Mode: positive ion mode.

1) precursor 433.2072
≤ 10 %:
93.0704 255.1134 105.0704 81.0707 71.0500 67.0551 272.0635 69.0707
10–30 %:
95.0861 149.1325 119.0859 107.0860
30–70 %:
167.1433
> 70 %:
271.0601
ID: Fragments with one fitting formula: 167.1433 C11H19O+, 149.1325 C11H17+, 119.0859 C9H11+, 107.0860 C8H11+, 105.0704 C8H9+, 95.0861 C7H11+, 93.0704 C7H9+. CE 27.5.

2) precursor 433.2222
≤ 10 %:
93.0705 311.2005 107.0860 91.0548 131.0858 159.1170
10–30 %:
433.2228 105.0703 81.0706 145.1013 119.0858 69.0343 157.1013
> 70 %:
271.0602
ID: Ion formula C24H33O7+; adduct and structure open. Much of the strong signal is not assigned to this ion. CE 27.5.

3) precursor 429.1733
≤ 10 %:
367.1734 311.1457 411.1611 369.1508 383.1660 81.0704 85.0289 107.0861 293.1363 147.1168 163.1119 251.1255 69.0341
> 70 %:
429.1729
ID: Fragments with one fitting formula: 163.1119 C11H15O+, 147.1168 C11H15+, 107.0861 C8H11+, 85.0289 C4H5O2+, 81.0704 C6H9+, 69.0341 C4H5O+. CE 27.5.

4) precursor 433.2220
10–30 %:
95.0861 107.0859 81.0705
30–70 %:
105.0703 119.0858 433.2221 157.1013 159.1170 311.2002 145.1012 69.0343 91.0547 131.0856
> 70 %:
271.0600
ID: Ion formula C24H33O7+; adduct and structure open. CE 27.5.
Peak assignments: 69.0343 C4H5O+ | 81.0705 C6H9+ | 91.0547 C7H7+ | 95.0861 C7H11+ | 105.0703 C8H9+ | 107.0859 C8H11+ | 119.0858 C9H11+ | 131.0856 C10H11+ | 145.1012 C11H13+ | 157.1013 C12H13+ | 159.1170 C12H15+ | 433.2221 C24H33O7+ (precursor)

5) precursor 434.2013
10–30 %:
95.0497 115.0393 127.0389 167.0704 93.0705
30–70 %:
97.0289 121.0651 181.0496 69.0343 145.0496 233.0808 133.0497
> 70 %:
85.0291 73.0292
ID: Ion formula probably C19H32NO10+. CE 27.5.
Peak assignments: 69.0343 C4H5O+ | 73.0292 C3H5O2+ | 85.0291 C4H5O2+ | 93.0705 C7H9+ | 95.0497 C6H7O+ | 97.0289 C5H5O2+ | 115.0393 C5H7O3+ | 121.0651 C8H9O+ | 127.0389 C6H7O3+ | 133.0497 C5H9O4+ | 145.0496 C6H9O4+ | 167.0704 C9H11O3+ | 181.0496 C9H9O4+ | 233.0808 C13H13O4+

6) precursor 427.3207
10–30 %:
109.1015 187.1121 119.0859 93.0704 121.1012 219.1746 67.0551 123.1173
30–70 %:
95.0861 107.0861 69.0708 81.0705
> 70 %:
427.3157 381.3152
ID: Neutral losses: CH2O2 to 381.3152. Fragments with one fitting formula: 123.1173 C9H15+, 121.1012 C9H13+, 119.0859 C9H11+, 109.1015 C8H13+, 107.0861 C8H11+, 95.0861 C7H11+, 93.0704 C7H9+, 81.0705 C6H9+. CE 27.5.

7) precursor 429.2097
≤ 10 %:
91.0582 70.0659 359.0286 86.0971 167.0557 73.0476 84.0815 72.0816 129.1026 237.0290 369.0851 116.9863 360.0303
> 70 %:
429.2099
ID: Fragments with one fitting formula: 129.1026 C6H13N2O+, 86.0971 C5H12N+, 84.0815 C5H10N+. Possible markers: 86.0971 (leucine or isoleucine immonium), 84.0815 (lysine or pipecolate immonium). CE 27.5.

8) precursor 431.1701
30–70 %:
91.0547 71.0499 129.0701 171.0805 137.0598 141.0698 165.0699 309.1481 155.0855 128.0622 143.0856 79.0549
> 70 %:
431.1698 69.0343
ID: Ion formula probably C23H27O8+. CE 27.5.
Peak assignments: 69.0343 C4H5O+ | 71.0499 C4H7O+ | 79.0549 C6H7+ | 91.0547 C7H7+ | 128.0622 C10H8+• | 129.0701 C10H9+ | 137.0598 C8H9O2+ | 141.0698 C11H9+ | 143.0856 C11H11+ | 155.0855 C12H11+ | 165.0699 C13H9+ | 171.0805 C12H11O+ | 431.1698 C23H27O8+ (precursor)

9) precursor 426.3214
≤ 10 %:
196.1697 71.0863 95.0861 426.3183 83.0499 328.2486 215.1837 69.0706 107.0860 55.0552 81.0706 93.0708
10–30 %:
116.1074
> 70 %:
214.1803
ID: Ion formula probably C24H44NO5+. CE 27.5.
Peak assignments: 71.0863 C5H11+ | 83.0499 C5H7O+ | 95.0861 C7H11+ | 116.1074 C6H14NO+ | 196.1697 C12H22NO+ | 214.1803 C12H24NO2+ | 328.2486 C18H34NO4+ (C6H10O lost) | 426.3183 C24H44NO5+ (precursor)

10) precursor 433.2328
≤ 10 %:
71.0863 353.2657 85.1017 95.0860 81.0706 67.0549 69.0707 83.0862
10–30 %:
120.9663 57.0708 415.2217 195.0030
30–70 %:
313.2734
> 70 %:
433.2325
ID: Ion formula C19H39NaO7P+; adduct and structure open. CE 27.5.
Peak assignments: 57.0708 C4H9+ | 67.0549 C5H7+ | 69.0707 C5H9+ | 71.0863 C5H11+ | 81.0706 C6H9+ | 83.0862 C6H11+ | 85.1017 C6H13+ | 95.0860 C7H11+ | 195.0030 C3H9NaO6P+ | 415.2217 C19H37NaO6P+ (H2O lost) | 433.2325 C19H39NaO7P+ (precursor)

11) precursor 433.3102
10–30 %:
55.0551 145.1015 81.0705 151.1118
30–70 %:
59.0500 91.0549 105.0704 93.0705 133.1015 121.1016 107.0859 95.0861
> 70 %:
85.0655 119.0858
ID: Ion formula probably C30H41O2+. Likely class: Prenol lipids. CE 27.5.
Peak assignments: 55.0551 C4H7+ | 59.0500 C3H7O+ | 81.0705 C6H9+ | 85.0655 C5H9O+ | 91.0549 C7H7+ | 93.0705 C7H9+ | 95.0861 C7H11+ | 105.0704 C8H9+ | 107.0859 C8H11+ | 119.0858 C9H11+ | 121.1016 C9H13+ | 133.1015 C10H13+ | 145.1015 C11H13+ | 151.1118 C10H15O+
Ranked candidates for C30H42O3 [M+H-H2O]+: CC(C=CC=C(C)C=CC1=C(C)CC(O)CC1(C)C)=CC=CC=C(C)C=CC(=O)C(C)(C)O: 0.06 | CC(C=CC=C(C)C=CC12OC1(C)CC(O)CC2(C)C)=CC=CC=C(C)C=CC=C(C)CO (in silico): 0.05 | not listed: 0.89

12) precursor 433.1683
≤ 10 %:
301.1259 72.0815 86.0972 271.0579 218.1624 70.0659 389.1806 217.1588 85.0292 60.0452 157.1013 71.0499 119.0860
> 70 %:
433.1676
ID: Neutral losses: C5H8O4 to 301.1259. Fragments with one fitting formula: 157.1013 C12H13+, 119.0860 C9H11+. CE 27.5.

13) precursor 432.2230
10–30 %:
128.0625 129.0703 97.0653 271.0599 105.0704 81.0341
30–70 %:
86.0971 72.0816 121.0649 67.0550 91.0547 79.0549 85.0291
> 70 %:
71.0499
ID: Ion formula probably C20H34NO9+. CE 27.5.
Peak assignments: 67.0550 C5H7+ | 71.0499 C4H7O+ | 72.0816 C4H10N+ | 79.0549 C6H7+ | 81.0341 C5H5O+ | 85.0291 C4H5O2+ | 86.0971 C5H12N+ | 91.0547 C7H7+ | 97.0653 C6H9O+ | 105.0704 C8H9+ | 121.0649 C8H9O+ | 128.0625 C10H8+• | 129.0703 C10H9+

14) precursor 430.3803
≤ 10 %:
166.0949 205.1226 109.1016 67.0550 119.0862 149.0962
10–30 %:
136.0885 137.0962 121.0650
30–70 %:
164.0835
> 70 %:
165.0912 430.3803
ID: Fragments with one fitting formula: 137.0962 C9H13O+, 121.0650 C8H9O+, 109.1016 C8H13+. CE 27.5.

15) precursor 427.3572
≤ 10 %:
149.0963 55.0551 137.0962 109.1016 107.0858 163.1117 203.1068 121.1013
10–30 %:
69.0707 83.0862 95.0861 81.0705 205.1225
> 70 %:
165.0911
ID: Likely formula C29H46O2 ([M+H]+, ion C29H47O2+). Likely class: Prenol lipids. CE 27.5.
Peak assignments: 55.0551 C4H7+ | 69.0707 C5H9+ | 81.0705 C6H9+ | 83.0862 C6H11+ | 95.0861 C7H11+ | 107.0858 C8H11+ | 109.1016 C8H13+ | 121.1013 C9H13+ | 137.0962 C9H13O+ | 149.0963 C10H13O+ | 163.1117 C11H15O+ | 165.0911 C10H13O2+ | 203.1068 C13H15O2+ | 205.1225 C13H17O2+
Ranked candidates for C29H46O2 [M+H]+: CC(C)=CCCC(C)=CCCC(C)CCCC1(C)CCc2c(C)c(O)c(C)c(C)c2O1: 0.49 | not listed: 0.51

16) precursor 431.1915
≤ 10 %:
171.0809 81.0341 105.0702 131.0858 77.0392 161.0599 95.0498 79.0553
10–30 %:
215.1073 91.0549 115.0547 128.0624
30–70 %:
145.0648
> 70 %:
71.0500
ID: Ion formula probably C20H31O10+. CE 27.5.
Peak assignments: 71.0500 C4H7O+ | 77.0392 C6H5+ | 79.0553 C6H7+ | 81.0341 C5H5O+ | 91.0549 C7H7+ | 95.0498 C6H7O+ | 105.0702 C8H9+ | 115.0547 C9H7+ | 128.0624 C10H8+• | 131.0858 C10H11+ | 145.0648 C10H9O+ | 161.0599 C10H9O2+ | 171.0809 C12H11O+ | 215.1073 C14H15O2+

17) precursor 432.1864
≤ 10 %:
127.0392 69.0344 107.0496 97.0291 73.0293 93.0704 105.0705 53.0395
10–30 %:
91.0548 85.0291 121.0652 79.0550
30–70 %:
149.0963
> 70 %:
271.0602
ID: Ion formula probably C19H30NO10+. CE 27.5.
Peak assignments: 53.0395 C4H5+ | 69.0344 C4H5O+ | 73.0293 C3H5O2+ | 79.0550 C6H7+ | 85.0291 C4H5O2+ | 91.0548 C7H7+ | 93.0704 C7H9+ | 97.0291 C5H5O2+ | 105.0705 C8H9+ | 107.0496 C7H7O+ | 121.0652 C8H9O+ | 127.0392 C6H7O3+ | 149.0963 C10H13O+

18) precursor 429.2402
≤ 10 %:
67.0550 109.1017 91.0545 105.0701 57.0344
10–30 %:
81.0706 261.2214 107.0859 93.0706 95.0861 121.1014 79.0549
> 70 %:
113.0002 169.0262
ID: Tentative formulas, best first: C22H38O6P+ (score 0.60, explains 86%). The first would be C22H37O6P as [M+H]+. Under C22H38O6P+: fragment formulas: 261.2214 C18H29O+, 169.0262 C4H10O5P+, 121.1014 C9H13+, 113.0002 CH6O4P+, 109.1017 C8H13+, 107.0859 C8H11+, 105.0701 C8H9+, 95.0861 C7H11+, 93.0706 C7H9+, 91.0545 C7H7+, 81.0706 C6H9+, 79.0549 C6H7+, 67.0550 C5H7+, 57.0344 C3H5O+. CE 27.5.

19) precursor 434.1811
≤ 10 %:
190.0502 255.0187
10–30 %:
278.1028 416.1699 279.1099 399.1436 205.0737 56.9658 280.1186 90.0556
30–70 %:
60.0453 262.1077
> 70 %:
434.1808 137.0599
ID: Ion formula probably C22H28NO8+. CE 27.5.
Peak assignments: 60.0453 C2H6NO+ | 90.0556 C3H8NO2+ | 137.0599 C8H9O2+ | 190.0502 C10H8NO3+ | 205.0737 C11H11NO3+• | 262.1077 C14H16NO4+ (C8H12O4 lost) | 278.1028 C14H16NO5+ (C8H12O3 lost) | 279.1099 C14H17NO5+• | 280.1186 C14H18NO5+ (C8H10O3 lost) | 399.1436 C22H23O7+ (H2O + NH3 lost) | 434.1808 C22H28NO8+ (precursor)

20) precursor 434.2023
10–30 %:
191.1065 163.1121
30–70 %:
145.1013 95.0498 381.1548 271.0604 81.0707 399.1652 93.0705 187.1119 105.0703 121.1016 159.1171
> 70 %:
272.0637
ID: Ion formula probably C19H32NO10+. CE 27.5.
Peak assignments: 81.0707 C6H9+ | 93.0705 C7H9+ | 95.0498 C6H7O+ | 105.0703 C8H9+ | 121.1016 C9H13+ | 145.1013 C11H13+ | 159.1171 C12H15+ | 163.1121 C11H15O+ | 187.1119 C13H15O+ | 191.1065 C12H15O2+ | 381.1548 C19H25O8+ (2 H2O + NH3 lost) | 399.1652 C19H27O9+ (H2O + NH3 lost)

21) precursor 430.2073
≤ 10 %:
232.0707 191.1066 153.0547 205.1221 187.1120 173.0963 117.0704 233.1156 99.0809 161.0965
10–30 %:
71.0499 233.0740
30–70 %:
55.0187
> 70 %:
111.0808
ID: Ion formula probably C20H32NO9+. CE 27.5.
Peak assignments: 55.0187 C3H3O+ | 71.0499 C4H7O+ | 99.0809 C6H11O+ | 111.0808 C7H11O+ | 117.0704 C9H9+ | 153.0547 C8H9O3+ | 161.0965 C11H13O+ | 173.0963 C12H13O+ | 187.1120 C13H15O+ | 191.1066 C12H15O2+ | 205.1221 C13H17O2+

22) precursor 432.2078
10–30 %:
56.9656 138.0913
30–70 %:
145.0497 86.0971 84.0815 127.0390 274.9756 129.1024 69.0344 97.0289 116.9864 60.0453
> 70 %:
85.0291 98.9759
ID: Ion formula probably C16H34NO12+. CE 27.5.
Peak assignments: 60.0453 C2H6NO+ | 69.0344 C4H5O+ | 84.0815 C5H10N+ | 85.0291 C4H5O2+ | 86.0971 C5H12N+ | 97.0289 C5H5O2+ | 127.0390 C6H7O3+ | 138.0913 C8H12NO+ | 145.0497 C6H9O4+

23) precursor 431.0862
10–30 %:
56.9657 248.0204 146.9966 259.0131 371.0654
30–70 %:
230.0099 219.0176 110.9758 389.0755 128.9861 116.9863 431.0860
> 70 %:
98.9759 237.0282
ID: Probably not a sample metabolite as such: calcium adduct ion, CaC16H23O11+. CE 27.5.

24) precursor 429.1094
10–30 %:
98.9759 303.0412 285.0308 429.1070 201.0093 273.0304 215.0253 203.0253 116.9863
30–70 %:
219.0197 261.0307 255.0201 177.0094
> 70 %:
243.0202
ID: Tentative formulas, best first: C19H22N2NaO6S+ (score 0.25, explains 87%). CE 27.5.

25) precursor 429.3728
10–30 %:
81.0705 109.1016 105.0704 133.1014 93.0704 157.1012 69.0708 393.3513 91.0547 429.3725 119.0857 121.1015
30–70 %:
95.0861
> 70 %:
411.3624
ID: Likely formula C29H48O2 ([M+H]+, ion C29H49O2+). Likely class: Steroids and steroid derivatives. CE 27.5.
Peak assignments: 69.0708 C5H9+ | 81.0705 C6H9+ | 91.0547 C7H7+ | 93.0704 C7H9+ | 95.0861 C7H11+ | 105.0704 C8H9+ | 109.1016 C8H13+ | 119.0857 C9H11+ | 121.1015 C9H13+ | 133.1014 C10H13+ | 157.1012 C12H13+ | 393.3513 C29H45+ (2 H2O lost) | 411.3624 C29H47O+ (H2O lost) | 429.3725 C29H49O2+ (precursor)
Ranked candidates for C29H48O2 [M+H]+: 6alpha-hydroxystigmast-4-en-3-one, CCC(CCC(C)C1CCC2C3CC(O)C4=CC(=O)CCC4(C)C3CCC12C)C(C)C: 0.13 | CCC(CCC(C)C1CCC2C3C(=O)C=C4CC(O)CCC4(C)C3CCC12C)C(C)C: 0.08 | not listed: 0.79

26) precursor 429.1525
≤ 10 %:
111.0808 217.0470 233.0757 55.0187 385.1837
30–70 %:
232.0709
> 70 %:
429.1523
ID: [M+Na]+ of C21H26O8; best candidate, uncertain: COc1cc(C(O)C(CO)Oc2c(OC)cc(C=CCO)cc2OC)ccc1O. CE 27.5.
Peak assignments: 111.0808 C7H11O+ | 217.0470 C10H10NaO4+ | 232.0709 C11H13NaO4+• | 429.1523 C21H26NaO8+ (precursor)
Ranked candidates for C21H26O8 [M+Na]+: COc1cc(C(O)C(CO)Oc2c(OC)cc(C=CCO)cc2OC)ccc1O: 0.58 | COc1ccc(C(O)C(CO)Oc2c(OC)cc(C=CCO)cc2OC)cc1O: 0.04 | not listed: 0.38

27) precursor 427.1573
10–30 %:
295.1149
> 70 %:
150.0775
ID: [M+H]+ of C16H22N6O8; best candidate, uncertain: CC(O)C(NC(=O)N(C)c1ncnc2c1ncn2C1OC(CO)C(O)C1O)C(=O)O. Likely class: Purine nucleosides. CE 27.5.
Peak assignments: 150.0775 C6H8N5+
Ranked candidates for C16H22N6O8 [M+H]+: CC(O)C(NC(=O)N(C)c1ncnc2c1ncn2C1OC(CO)C(O)C1O)C(=O)O: 0.51 | CN(C(=O)NC1OCC(O)C1O)c1ncnc2c1ncn2C1OC(CO)C(O)C1O: 0.03 | not listed: 0.46

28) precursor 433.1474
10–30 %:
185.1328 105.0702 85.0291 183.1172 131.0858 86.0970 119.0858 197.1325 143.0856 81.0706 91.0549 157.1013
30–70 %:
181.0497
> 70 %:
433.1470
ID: Fragments with one fitting formula: 157.1013 C12H13+, 143.0856 C11H11+, 131.0858 C10H11+, 119.0858 C9H11+, 105.0702 C8H9+, 91.0549 C7H7+, 86.0970 C5H12N+, 85.0291 C4H5O2+. Possible markers: 91.0549 (benzyl or tropylium), 86.0970 (leucine or isoleucine immonium). CE 27.5.

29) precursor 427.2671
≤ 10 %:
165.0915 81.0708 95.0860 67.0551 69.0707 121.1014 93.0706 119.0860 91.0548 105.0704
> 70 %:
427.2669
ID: Fragments with one fitting formula: 165.0915 C10H13O2+, 121.1014 C9H13+, 119.0860 C9H11+, 105.0704 C8H9+, 95.0860 C7H11+, 93.0706 C7H9+, 91.0548 C7H7+. Possible markers: 91.0548 (benzyl or tropylium). CE 27.5.

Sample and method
Study organism: Platycodon grandiflorus
MS platform: Q Exactive
Data set: Reference metabolome of Platycodon grandiflorus, several tissues, redundant spectra removed
